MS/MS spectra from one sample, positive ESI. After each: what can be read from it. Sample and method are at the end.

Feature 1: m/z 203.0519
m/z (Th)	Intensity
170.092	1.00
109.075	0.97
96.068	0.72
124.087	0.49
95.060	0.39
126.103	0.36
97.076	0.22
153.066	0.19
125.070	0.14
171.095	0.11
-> Best ion formula, uncertain: C6H12NaO6+. This scan alone may not settle the call. Much of the strong signal is not assigned to this ion. Eluted at 0.2 min.

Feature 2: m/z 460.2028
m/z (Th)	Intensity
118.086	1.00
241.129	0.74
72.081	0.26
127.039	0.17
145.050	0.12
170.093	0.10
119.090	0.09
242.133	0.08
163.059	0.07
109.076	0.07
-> By mass alone: 127.039 C6H7O3+, 118.086 C5H12NO2+, 109.076 C6H9N2+, 72.081 C4H10N+. Eluted at 0.3 min.

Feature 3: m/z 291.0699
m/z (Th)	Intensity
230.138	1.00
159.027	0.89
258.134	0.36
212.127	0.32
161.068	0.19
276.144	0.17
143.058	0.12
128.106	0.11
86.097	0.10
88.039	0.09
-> Ion formula C10H12N4NaO5+; adduct and structure open. Much of the strong signal is not assigned to this ion. Eluted at 0.4 min.

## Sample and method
Source given for the study: food metagenome
Acquired on: maXis
Preparation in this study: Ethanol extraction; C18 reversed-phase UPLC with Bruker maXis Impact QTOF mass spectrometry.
This injection: material: food; extract: ethanol; method: C18 RP-UPLC, Bruker maXis Impact QTOF
Data set: ONR - Human Diet - QTOF
Tags: food
Repository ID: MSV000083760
